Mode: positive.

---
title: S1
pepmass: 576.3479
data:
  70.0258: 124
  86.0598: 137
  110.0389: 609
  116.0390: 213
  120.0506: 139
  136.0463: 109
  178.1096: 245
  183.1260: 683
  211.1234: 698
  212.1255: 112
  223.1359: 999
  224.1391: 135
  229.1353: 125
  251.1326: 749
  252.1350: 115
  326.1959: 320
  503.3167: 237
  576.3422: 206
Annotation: Small ions: 86.0598 C4H8NO+. No formula scored well. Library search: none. Eluted at 259 s.

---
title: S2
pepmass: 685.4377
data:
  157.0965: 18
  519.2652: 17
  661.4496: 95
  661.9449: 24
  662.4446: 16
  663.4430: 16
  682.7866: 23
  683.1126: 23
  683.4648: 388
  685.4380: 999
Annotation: Best ion formula, uncertain: C42H63NaO4P+. Another ion of the same compound would help confirm this. Eluted at 416 s.

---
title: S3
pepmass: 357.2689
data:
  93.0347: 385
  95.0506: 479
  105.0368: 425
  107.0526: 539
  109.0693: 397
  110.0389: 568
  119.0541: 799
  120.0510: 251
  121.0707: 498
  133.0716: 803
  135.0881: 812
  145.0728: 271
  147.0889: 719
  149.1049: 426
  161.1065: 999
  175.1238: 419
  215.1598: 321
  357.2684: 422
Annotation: No formula scored well. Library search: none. Eluted at 257 s.

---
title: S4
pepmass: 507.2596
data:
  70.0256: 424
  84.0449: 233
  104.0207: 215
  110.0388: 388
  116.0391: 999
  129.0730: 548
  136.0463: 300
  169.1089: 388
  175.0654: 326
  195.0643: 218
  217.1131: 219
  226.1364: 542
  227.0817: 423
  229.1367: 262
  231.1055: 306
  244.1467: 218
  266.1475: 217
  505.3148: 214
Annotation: Small ions: 84.0449 C4H6NO+. No formula scored well. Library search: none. Eluted at 279 s.

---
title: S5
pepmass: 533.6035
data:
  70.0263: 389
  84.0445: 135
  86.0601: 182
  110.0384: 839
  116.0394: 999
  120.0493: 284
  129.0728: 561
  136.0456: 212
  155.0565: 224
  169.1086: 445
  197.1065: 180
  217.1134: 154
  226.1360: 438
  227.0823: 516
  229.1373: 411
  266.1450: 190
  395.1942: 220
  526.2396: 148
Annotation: Small ions: 86.0601 C4H8NO+, 84.0445 C4H6NO+. No formula scored well. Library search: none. Eluted at 258 s.

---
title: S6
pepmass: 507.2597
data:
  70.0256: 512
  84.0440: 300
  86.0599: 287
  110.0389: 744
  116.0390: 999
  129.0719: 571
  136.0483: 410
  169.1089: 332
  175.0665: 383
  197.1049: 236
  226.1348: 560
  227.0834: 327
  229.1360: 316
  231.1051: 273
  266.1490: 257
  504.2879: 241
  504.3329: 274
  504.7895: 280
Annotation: Small ions: 86.0599 C4H8NO+, 84.0440 C4H6NO+. No formula scored well. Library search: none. Eluted at 282 s.

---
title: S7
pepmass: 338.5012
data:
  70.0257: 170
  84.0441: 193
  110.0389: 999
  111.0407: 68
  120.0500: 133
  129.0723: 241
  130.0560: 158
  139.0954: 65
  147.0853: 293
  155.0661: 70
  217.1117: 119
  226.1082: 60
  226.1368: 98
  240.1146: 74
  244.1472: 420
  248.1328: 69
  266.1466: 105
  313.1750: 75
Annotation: Small ions: 84.0441 C4H6NO+. No formula scored well. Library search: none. Eluted at 267 s.

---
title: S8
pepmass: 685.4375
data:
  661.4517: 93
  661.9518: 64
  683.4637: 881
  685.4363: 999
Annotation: Best ion formula, uncertain: C42H63NaO4P+. Another ion of the same compound would help confirm this. Eluted at 414 s.

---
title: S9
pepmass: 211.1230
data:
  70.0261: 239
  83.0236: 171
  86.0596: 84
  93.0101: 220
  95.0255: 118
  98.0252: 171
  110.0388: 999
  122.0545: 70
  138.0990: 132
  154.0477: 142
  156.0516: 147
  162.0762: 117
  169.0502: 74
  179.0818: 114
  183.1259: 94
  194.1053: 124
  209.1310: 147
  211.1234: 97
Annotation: No formula scored well. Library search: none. Eluted at 257 s.

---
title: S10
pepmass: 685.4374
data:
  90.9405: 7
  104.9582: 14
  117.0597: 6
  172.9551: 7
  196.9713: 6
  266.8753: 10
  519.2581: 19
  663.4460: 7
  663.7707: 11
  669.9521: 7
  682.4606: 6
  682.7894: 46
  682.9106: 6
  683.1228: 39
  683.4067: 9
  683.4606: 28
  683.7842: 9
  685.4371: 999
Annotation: The ion is C42H63NaO4P+. Another ion of the same compound would help confirm this. Eluted at 429 s.

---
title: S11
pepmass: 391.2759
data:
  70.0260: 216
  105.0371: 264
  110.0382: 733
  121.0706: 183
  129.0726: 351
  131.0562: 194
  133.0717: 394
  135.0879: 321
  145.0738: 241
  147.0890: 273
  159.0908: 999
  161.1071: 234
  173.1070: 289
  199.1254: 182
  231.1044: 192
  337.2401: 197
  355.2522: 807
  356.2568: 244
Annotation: Small ions: 173.1070 C11H13N2+, 161.1071 C10H13N2+. No formula scored well. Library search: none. Eluted at 260 s.

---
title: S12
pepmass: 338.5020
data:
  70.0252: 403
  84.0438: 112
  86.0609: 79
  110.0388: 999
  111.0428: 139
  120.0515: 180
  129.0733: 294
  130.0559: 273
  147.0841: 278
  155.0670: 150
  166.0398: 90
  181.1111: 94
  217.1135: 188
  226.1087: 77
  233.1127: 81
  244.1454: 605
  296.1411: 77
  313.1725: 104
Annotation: Small ions: 86.0609 C4H8NO+, 84.0438 C4H6NO+. No formula scored well. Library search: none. Eluted at 310 s.

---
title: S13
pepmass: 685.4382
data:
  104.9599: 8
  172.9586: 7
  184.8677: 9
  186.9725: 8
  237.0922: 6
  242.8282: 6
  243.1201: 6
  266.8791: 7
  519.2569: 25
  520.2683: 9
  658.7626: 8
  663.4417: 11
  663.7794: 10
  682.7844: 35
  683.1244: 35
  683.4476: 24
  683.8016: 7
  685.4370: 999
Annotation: Best ion formula, uncertain: C42H63NaO4P+. Another ion of the same compound would help confirm this. Eluted at 430 s.

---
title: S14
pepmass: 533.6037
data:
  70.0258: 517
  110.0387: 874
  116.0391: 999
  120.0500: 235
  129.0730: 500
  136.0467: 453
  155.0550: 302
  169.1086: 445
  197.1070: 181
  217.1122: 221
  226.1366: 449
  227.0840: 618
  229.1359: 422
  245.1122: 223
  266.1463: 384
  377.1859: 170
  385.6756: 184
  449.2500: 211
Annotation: No formula scored well. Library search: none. Eluted at 257 s.

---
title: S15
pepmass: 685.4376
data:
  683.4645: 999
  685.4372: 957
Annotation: Best ion formula, uncertain: C42H63NaO4P+. Another ion of the same compound would help confirm this. Eluted at 410 s.

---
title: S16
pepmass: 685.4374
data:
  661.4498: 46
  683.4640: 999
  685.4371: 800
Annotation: Best ion formula, uncertain: C42H63NaO4P+. Another ion of the same compound would help confirm this. Eluted at 412 s.

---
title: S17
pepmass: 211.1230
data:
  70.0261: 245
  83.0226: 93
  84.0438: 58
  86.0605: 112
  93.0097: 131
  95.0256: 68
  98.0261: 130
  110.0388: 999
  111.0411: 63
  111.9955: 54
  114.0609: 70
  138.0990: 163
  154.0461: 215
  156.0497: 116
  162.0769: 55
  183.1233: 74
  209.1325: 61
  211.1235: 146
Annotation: No formula scored well. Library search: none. Eluted at 261 s.

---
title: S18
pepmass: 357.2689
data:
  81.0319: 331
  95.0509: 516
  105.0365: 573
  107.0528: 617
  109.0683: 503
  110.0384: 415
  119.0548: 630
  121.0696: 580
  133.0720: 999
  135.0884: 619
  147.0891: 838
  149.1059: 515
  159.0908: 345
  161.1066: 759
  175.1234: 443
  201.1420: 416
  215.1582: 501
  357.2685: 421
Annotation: No formula scored well. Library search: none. Eluted at 278 s.

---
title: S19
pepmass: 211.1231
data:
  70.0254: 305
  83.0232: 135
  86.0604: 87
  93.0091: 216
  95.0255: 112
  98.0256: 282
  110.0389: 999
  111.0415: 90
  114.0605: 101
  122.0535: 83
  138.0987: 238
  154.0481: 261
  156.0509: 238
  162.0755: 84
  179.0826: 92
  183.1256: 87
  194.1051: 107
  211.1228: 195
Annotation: No formula scored well. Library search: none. Eluted at 259 s.

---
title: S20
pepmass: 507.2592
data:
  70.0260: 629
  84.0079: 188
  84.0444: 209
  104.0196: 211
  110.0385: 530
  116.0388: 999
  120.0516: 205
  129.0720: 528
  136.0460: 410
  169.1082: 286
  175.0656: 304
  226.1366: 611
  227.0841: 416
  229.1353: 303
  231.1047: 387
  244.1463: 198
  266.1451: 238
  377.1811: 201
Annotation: Small ions: 169.1082 C7H13N4O+, 84.0444 C4H6NO+, 84.0079 C3H2NO2+. No formula scored well. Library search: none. Eluted at 271 s.

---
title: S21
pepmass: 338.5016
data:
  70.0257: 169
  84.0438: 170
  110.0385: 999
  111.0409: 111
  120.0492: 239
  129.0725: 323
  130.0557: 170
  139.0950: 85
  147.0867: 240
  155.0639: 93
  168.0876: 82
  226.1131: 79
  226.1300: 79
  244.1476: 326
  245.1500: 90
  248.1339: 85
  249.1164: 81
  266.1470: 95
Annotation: Small ions: 84.0438 C4H6NO+. No formula scored well. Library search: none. Eluted at 303 s.

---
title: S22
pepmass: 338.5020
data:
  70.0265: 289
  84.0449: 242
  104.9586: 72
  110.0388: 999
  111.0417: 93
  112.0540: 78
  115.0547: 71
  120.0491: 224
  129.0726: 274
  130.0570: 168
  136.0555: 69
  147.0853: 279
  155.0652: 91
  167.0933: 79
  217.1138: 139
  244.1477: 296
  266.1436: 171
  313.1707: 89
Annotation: Small ions: 115.0547 C9H7+, 84.0449 C4H6NO+. No formula scored well. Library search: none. Eluted at 305 s.

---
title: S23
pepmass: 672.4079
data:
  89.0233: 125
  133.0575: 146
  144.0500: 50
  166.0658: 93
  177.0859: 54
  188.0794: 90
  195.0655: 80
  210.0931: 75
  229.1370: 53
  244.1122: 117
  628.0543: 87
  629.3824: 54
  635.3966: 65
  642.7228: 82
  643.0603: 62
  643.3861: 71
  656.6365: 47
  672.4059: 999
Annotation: Small ions: 89.0233 C3H5O3+. No formula scored well. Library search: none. Eluted at 316 s.

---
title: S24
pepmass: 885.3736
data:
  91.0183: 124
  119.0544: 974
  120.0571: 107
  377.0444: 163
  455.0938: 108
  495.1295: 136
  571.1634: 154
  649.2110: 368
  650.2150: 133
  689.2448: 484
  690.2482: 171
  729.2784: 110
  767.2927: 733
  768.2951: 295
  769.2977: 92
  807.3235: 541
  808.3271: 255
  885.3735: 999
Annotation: Best ion formula, uncertain: C42H61O20+. Another ion of the same compound would help confirm this. Eluted at 397 s.

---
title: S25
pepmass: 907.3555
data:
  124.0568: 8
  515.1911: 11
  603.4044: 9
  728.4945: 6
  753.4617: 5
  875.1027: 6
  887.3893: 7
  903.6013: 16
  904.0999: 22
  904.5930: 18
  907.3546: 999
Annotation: Best ion formula, uncertain: C42H60NaO20+. This scan alone may not settle the call. Eluted at 399 s.

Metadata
Organism: Paenibacillus
Acquired on: impact HD
Preparation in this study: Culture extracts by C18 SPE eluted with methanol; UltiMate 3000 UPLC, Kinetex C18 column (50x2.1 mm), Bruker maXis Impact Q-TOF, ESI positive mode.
Time: 48 h
Medium: BHI
Material: bacterial culture extract
Dataset: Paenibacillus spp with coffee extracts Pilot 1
Keywords: Paenibacillus, Coffee
